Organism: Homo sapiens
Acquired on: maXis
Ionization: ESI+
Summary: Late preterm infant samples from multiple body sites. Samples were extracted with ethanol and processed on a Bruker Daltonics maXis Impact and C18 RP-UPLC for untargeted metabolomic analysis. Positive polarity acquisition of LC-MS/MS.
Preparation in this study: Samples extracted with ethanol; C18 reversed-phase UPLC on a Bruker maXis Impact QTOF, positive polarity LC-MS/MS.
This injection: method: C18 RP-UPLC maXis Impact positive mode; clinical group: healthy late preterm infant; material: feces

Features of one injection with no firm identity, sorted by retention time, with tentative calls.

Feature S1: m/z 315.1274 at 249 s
105.0353 332 C7H5O+
105.0714 45 C8H9+
107.0509 398 C7H7O+
133.0667 265 C9H9O+
149.0620 999 C9H9O2+
150.0649 92
What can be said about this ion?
Tentatively Diethylene glycol dibenzoate, O=C(OCCOCCOC(=O)c1ccccc1)c1ccccc1 (C18H18O5, [M+H]+). A better scan would help confirm this. Estimated probability 0.53.
Possible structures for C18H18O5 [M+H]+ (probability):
  0.53 Diethylene glycol dibenzoate, O=C(OCCOCCOC(=O)c1ccccc1)c1ccccc1
  0.47 something else

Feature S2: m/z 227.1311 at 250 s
79.0548 90 C6H7+
91.0539 126 C7H7+
93.0717 207 C7H9+
95.0518 133
95.0873 184 C7H11+
99.0462 80 C5H7O2+
105.0357 877 C7H5O+
105.0705 88 C8H9+
106.0400 72
109.1049 92
119.0513 262 C8H7O+
119.0875 120 C9H11+
135.1192 140 C10H15+
145.1041 140
149.0624 999
151.1160 69
163.1129 95 C11H15O+
207.1407 73
Best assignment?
C12H19O4+; most likely C12H18O4 as [M+H]+. No structure assigned. Estimated probability 0.91.

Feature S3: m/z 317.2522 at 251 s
105.0352 395 C7H5O+
105.0720 44 C8H9+
107.0510 103 C7H7O+
131.0874 55 C10H11+
133.0669 68 C9H9O+
149.0619 999 C9H9O2+
150.0652 92
159.1195 78
161.1341 43 C12H17+
281.2309 60
Which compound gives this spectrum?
Ion formula C21H33O2+; adduct and structure open. A better scan would help confirm this. Estimated probability 0.95.

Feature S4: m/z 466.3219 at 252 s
145.1026 240 C11H13+
147.1181 263 C11H15+
158.0835 327 C7H12NO3+
159.1196 399
161.1355 424
173.1341 176 C13H17+
177.1328 165
185.1358 202
197.1349 168 C15H17+
199.1515 318
213.1676 187
253.1970 192 C19H25+
271.2086 214 C19H27O+
319.2458 377
337.2589 609 C17H37O6+
412.2913 999
413.2946 272
430.3000 337 C26H40NO4+
Identity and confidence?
Ion formula C26H44NO6+; adduct and structure open. Likely class: Steroids and steroid derivatives. A better scan would help confirm this. Estimated probability 0.93.

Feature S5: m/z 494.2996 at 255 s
126.0239 82 C2H8NO3S+
159.1179 88 C12H15+
173.1346 78
215.1453 66
241.1602 101
255.2133 131
271.2078 72
273.2253 133
279.2134 159
297.2246 889
298.2289 203
315.2359 775
316.2399 174
396.3313 533 C27H42NO+
397.3343 162
414.3428 999 C27H44NO2+
415.3456 311
494.2997 146 C27H44NO5S+ precursor
What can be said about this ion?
Ion formula probably C27H44NO5S+. A better scan would help confirm this. Estimated probability 0.81.

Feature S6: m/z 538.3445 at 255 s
107.0888 75
119.0872 85 C9H11+
126.0564 315 C6H8NO2+
133.1041 102
138.0566 999 C7H8NO2+
139.0623 74
144.0675 365 C6H10NO3+
147.1196 96
148.0049 329
159.1196 104
168.0681 424 C8H10NO3+
186.0775 473 C8H12NO4+
189.1294 92 C13H17O+
204.0888 634 C8H14NO5+
205.0945 81
281.2291 79 C21H29+
299.2409 93 C21H31O+
520.2787 90
What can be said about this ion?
C29H48NO8+; most likely C29H47NO8 as [M+H]+. No structure assigned. Estimated probability 0.88.

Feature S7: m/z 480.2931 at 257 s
126.0235 786
133.1025 472 C10H13+
145.1028 487 C11H13+
147.1187 455 C11H15+
157.1042 374
159.1182 502 C12H15+
161.1346 380 C12H17+
201.1665 786 C15H21+
208.0672 498
209.1333 380 C16H17+
211.1498 345 C16H19+
223.1525 338 C10H23O5+
227.1444 355 C16H19O+
333.2269 999 C17H33O6+
335.2418 388
339.2729 400 C24H35O+
351.2379 610 C17H35O7+
464.2893 947
Best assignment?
Ion formula probably C26H42NO7+. Estimated probability 0.52.

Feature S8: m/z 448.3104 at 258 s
133.1035 185 C10H13+
145.1026 151 C11H13+
158.0831 306 C7H12NO3+
159.1178 163 C12H15+
161.1333 145 C12H17+
199.1514 263
209.1341 295 C16H17+
211.1505 230 C16H19+
213.1664 301 C16H21+
225.1653 222 C17H21+
227.1440 419 C16H19O+
241.1967 166 C18H25+
295.2451 148 C22H31+
319.2455 415
337.2573 846 C24H33O+
338.2611 156
412.2899 999 C26H38NO3+
413.2935 257
Which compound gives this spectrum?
Ion formula probably C26H42NO5+. Likely class: Steroids and steroid derivatives. Estimated probability 0.77.

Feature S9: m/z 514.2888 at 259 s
126.0228 167 C2H8NO3S+
159.1180 115 C12H15+
199.1500 85
208.0662 93 C7H14NO4S+
213.1660 112
227.1450 142
319.2450 81
335.2404 276
336.2447 86
337.2549 193
353.2518 77
355.2668 999
356.2697 276
373.2779 96
380.2982 138
460.2556 334 C26H38NO4S+
461.2594 103
478.2667 120 C26H40NO5S+
Best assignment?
C26H44NO7S+; most likely C26H43NO7S as [M+H]+. No structure assigned. Estimated probability 0.75.
Possible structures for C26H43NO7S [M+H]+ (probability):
  0.09 7-oxo-taurodeoxycholate, CC(CCC(=O)NCCS(=O)(=O)O)C1CCC2C3C(=O)CC4CC(O)CCC4(C)C3CC(O)C12C
  0.03 CC(CCC(=O)NCCS(=O)(=O)O)C1CCC23C4C(CC(O)C12C)C1(C)CCC(O)CC1CC43O
  0.88 something else

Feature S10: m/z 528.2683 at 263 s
145.1019 166 C11H13+
147.1201 171 C8H19S+
213.1646 173 C16H21+
215.1811 179
309.2604 999
310.2637 304
315.2338 214
319.2465 217
337.2553 722
353.2120 804
354.2159 161
355.2659 833
356.2722 217
425.2712 164 C24H41O4S+
427.2786 165
430.2985 636 C26H40NO4+
431.3022 171
462.2722 324
What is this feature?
C26H42NO8S+; most likely C26H41NO8S as [M+H]+. No structure assigned. A better scan would help confirm this. Estimated probability 0.75.

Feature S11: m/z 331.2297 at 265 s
93.0715 71 C7H9+
105.0351 250 C7H5O+
105.0711 109 C8H9+
107.0869 60 C8H11+
121.0666 72 C8H9O+
131.0874 136 C10H11+
145.1036 97 C11H13+
147.1176 76 C11H15+
149.0613 999 C9H9O2+
149.0973 68 C10H13O+
150.0645 145
159.1169 98 C12H15+
171.1177 94 C13H15+
185.1330 128 C14H17+
187.1501 80 C14H19+
229.1605 100 C16H21O+
269.1932 58 C19H25O+
295.2092 61 C21H27O+
What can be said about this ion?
Ion formula C21H31O3+; adduct and structure open. A better scan would help confirm this. Estimated probability 0.91.
Possible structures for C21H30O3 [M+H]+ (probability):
  0.22 Dehydroepiandrosterone acetate, CC(=O)OC1CCC2(C)C(=CCC3C4CCC(=O)C4(C)CCC32)C1
  0.07 16,17-Epoxypregnenolone, CC(=O)C12OC1CC1C3CC=C4CC(O)CCC4(C)C3CCC12C
  0.06 CC12CCC(O)CC1=CCC1C2CCC2(C)C1CC1CC(=O)OC12
  0.65 something else

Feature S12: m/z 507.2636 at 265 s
145.1027 125 C11H13+
157.1025 118 C12H13+
159.1177 166 C12H15+
185.1345 172 C14H17+
211.1493 180 C16H19+
229.1611 295 C16H21O+
243.1765 104 C17H23O+
253.1975 272 C19H25+
255.1774 142 C18H23O+
269.1929 187 C19H25O+
271.2081 377 C19H27O+
295.2073 468 C21H27O+
296.2111 115
313.2195 999 C21H29O2+
314.2225 227
331.2304 889 C21H31O3+
332.2349 225
395.2982 190
Annotation?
C27H39O9+; most likely C27H38O9 as [M+H]+. No structure assigned. Likely class: Steroids and steroid derivatives. A better scan would help confirm this. Estimated probability 0.86.
Possible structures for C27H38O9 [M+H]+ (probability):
  0.43 11-Hydroxyprogesterone 11-glucuronide, CC(=O)C1CCC2C3CCC4=CC(=O)CCC4(C)C3C(OC3OC(C(=O)O)C(O)C(O)C3O)CC12C
  0.03 CC(=O)C1(OC2OC(C(=O)O)C(O)C(O)C2O)CCC2C3CCC4=CC(=O)CCC4(C)C3CCC21C (in silico)
  0.54 something else

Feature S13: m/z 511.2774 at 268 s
121.1029 183 C9H13+
131.0865 221 C10H11+
133.1025 472 C10H13+
145.1023 367 C11H13+
147.1183 262 C11H15+
157.1026 619 C12H13+
159.1186 398 C12H15+
183.1185 172 C14H15+
197.1337 211 C15H17+
211.1498 338
239.1812 270
253.1974 716
254.2013 207
255.2128 340
351.1654 489 C19H27O4S+
395.2976 999 C24H43O2S+
396.3008 320
413.3084 166 C27H41O3+
What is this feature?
Ion formula probably C27H43O7S+. A better scan would help confirm this. Estimated probability 0.72.

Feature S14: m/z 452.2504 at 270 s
122.0284 100 C3H8NO2S+
149.0973 145 C10H13O+
157.1019 101 C12H13+
159.1184 249 C12H15+
163.0766 226 C10H11O2+
187.1135 97 C13H15O+
209.1348 91
211.1504 128
237.1660 95
251.1814 308
252.1882 91
253.1969 202
277.1970 264
295.2081 999
296.2105 228
327.1794 197 C21H27OS+
416.2291 125 C24H34NO3S+
435.2260 197 C24H35O5S+
Identity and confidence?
C24H38NO5S+; most likely C24H37NO5S as [M+H]+. No structure assigned. Estimated probability 0.74.

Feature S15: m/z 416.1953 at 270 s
99.0448 48 C5H7O2+
105.0347 127 C7H5O+
145.0512 52 C6H9O4+
149.0609 999 C9H9O2+
150.0643 105
What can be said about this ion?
Ion formula probably C19H30NO9+. Estimated probability 0.67.
Possible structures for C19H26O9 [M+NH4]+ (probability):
  0.17 O=C(O)CCC(=O)OCCOCCOCCOCCOC(=O)c1ccccc1 (in silico)
  0.83 something else

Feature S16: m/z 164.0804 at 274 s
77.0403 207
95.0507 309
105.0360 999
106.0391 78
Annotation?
Ion formula probably C10H11O2+. What was isolated is the M+1 isotope of that ion.

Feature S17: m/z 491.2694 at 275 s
145.1026 99 C11H13+
147.1184 176 C11H15+
159.1180 157 C12H15+
161.1341 165 C12H17+
163.0769 96 C10H11O2+
253.1985 106 C19H25+
255.2129 418 C19H27+
256.2161 109
271.2086 154 C19H27O+
273.2231 218 C19H29O+
279.2156 174 C14H31O5+
281.2301 227 C21H29+
297.2248 999 C21H29O+
298.2268 249
299.2399 435 C21H31O+
315.2352 586 C21H31O2+
316.2404 127
317.2497 162 C21H33O2+
Best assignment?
Ion formula probably C27H39O8+. A better scan would help confirm this. Estimated probability 0.86.

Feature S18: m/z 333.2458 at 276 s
105.0350 279 C7H5O+
133.1019 126 C10H13+
135.1177 167 C10H15+
145.1023 215 C11H13+
147.1180 277 C11H15+
149.0611 999 C9H9O2+
150.0651 129
159.1173 227 C12H15+
161.1345 273 C12H17+
171.1184 153 C13H15+
173.1346 177 C13H17+
185.1345 123 C14H17+
199.1505 133 C15H19+
209.0622 254
253.1985 140 C19H25+
255.2136 192 C19H27+
281.2280 390
299.2397 281
What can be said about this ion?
Ion formula C21H33O3+; adduct and structure open. A better scan would help confirm this. Estimated probability 0.97.
Possible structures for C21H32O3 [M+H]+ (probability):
  0.11 Alfaxalone, CC(=O)C1CCC2C3CCC4CC(O)CCC4(C)C3C(=O)CC12C
  0.89 something else

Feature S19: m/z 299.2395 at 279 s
105.0348 837 C7H5O+
105.0712 413 C8H9+
107.0865 347 C8H11+
119.0871 461 C9H11+
131.0871 473 C10H11+
133.1025 325 C10H13+
135.1182 367 C10H15+
145.1028 720 C11H13+
147.1179 999 C11H15+
159.1178 749 C12H15+
161.1345 520 C12H17+
163.0767 673
171.1176 368 C13H15+
173.1348 384 C13H17+
255.2139 564 C19H27+
257.2284 326 C19H29+
281.2291 839 C21H29+
299.2394 580 C21H31O+ precursor
Identity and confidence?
Ion formula probably C21H31O+. A better scan would help confirm this. Estimated probability 0.60.
Possible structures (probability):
  0.12 CC(=O)C1(O)CCC2C3CCC4CC(O)CCC4(C)C3CCC21C as [M+H-2H2O]+
  0.11 5beta-pregnan-3,20-dione, CC(=O)C1CCC2C3CCC4CC(=O)CCC4(C)C3CCC12C as [M+H-H2O]+
  0.05 CC(=O)C1(O)CCC2C3CCC4CCC=CC4(C)C3CCC21C as [M+H-H2O]+
  0.72 something else

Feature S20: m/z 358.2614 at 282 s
67.0569 63
81.0712 403 C6H9+
85.0304 68 C4H5O2+
95.0866 982 C7H11+
96.0895 48
105.0347 138 C7H5O+
137.1337 999 C10H17+
138.1381 78
144.1034 193 C7H14NO2+
145.0503 72 C6H9O4+
155.1444 529 C10H19O+
156.1481 44
163.0764 145 C10H11O2+
299.1872 63 C16H27O5+
358.2622 797 C19H36NO5+ precursor
What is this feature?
C19H36NO5+; most likely C19H35NO5 as [M+H]+. No structure assigned. Estimated probability 0.79.

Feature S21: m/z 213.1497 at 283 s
77.0404 62 C6H5+
81.0715 50 C6H9+
95.0499 128 C6H7O+
105.0347 999 C7H5O+
106.0398 82
149.0606 451
150.0645 62
Best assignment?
Ion formula probably C12H21O3+. A better scan would help confirm this. Estimated probability 0.89.

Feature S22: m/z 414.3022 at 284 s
105.0708 370 C8H9+
107.0861 471 C8H11+
109.1031 324 C8H13+
133.1027 587 C10H13+
135.1163 382 C10H15+
147.1174 635 C11H15+
149.1337 332 C11H17+
158.0833 345 C7H12NO3+
159.1181 425 C12H15+
161.1344 343 C12H17+
175.1115 412 C12H15O+
201.1656 415 C15H21+
211.1507 312 C16H19+
215.1805 500 C16H23+
227.1818 309 C17H23+
321.2583 639 C24H33+
339.2703 999 C24H35O+
414.3006 830 C26H40NO3+ precursor
Which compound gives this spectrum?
Tentatively glycodeoxycholic acid, CC(CCC(=O)NCC(=O)O)C1CCC2C3CCC4CC(O)CCC4(C)C3CC(O)C12C (C26H43NO5, [M+H-2H2O]+). Estimated probability 0.53.
Possible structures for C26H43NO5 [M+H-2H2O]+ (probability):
  0.53 glycodeoxycholic acid, CC(CCC(=O)NCC(=O)O)C1CCC2C3CCC4CC(O)CCC4(C)C3CC(O)C12C
  0.47 something else

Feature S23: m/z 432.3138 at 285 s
105.0349 99 C7H5O+
107.0868 111 C8H11+
121.1024 100 C9H13+
133.1019 117 C10H13+
135.1177 96 C10H15+
147.1178 131 C11H15+
149.0605 999 C9H9O2+
149.1333 95 C11H17+
150.0649 91
158.0823 111 C7H12NO3+
159.1166 101 C12H15+
161.1326 102 C12H17+
175.1128 106 C12H15O+
211.1484 88 C16H19+
215.1803 112 C16H23+
321.2593 205 C24H33+
339.2713 306 C24H35O+
414.3022 266 C26H40NO3+
Best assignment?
Tentatively glycodeoxycholic acid, CC(CCC(=O)NCC(=O)O)C1CCC2C3CCC4CC(O)CCC4(C)C3CC(O)C12C (C26H43NO5, [M+H-H2O]+). Estimated probability 0.57.
Possible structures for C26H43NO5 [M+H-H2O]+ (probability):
  0.57 glycodeoxycholic acid, CC(CCC(=O)NCC(=O)O)C1CCC2C3CCC4CC(O)CCC4(C)C3CC(O)C12C
  0.07 Glycoursodeoxycholic acid, CC(CCC(=O)NCC(=O)O)C1CCC2C3C(O)CC4CC(O)CCC4(C)C3CCC12C
  0.36 something else

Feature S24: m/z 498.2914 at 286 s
117.0708 47 C9H9+
133.1028 58 C10H13+
175.1129 89 C12H15O+
201.1647 64 C15H21+
215.1799 55 C16H23+
259.0960 156 C15H15O4+
261.1112 999 C15H17O4+
262.1147 126
317.1380 71
321.2594 71
339.2702 175
340.2730 50
357.2812 73
377.1617 106
382.3126 154 C23H44NOS+
437.1807 183
462.2709 79 C26H40NO4S+
Annotation?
Ion formula probably C26H44NO6S+. A better scan would help confirm this. Estimated probability 0.80.

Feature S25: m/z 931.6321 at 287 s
337.2546 169 C24H33O+
338.2577 42
412.2872 999
413.2907 304
414.2937 48
430.2979 728 C26H40NO4+
431.3014 208
448.3087 294 C26H42NO5+
449.3121 86
466.3188 353 C26H44NO6+
467.3225 106
What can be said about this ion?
[2M+H]+ of C26H43NO6; probably glycocholic acid, CC(CCC(=O)NCC(=O)O)C1CCC2C3C(O)CC4CC(O)CCC4(C)C3CC(O)C12C or a near isomer. Another ion of the same compound would help confirm this. Estimated probability 0.85.
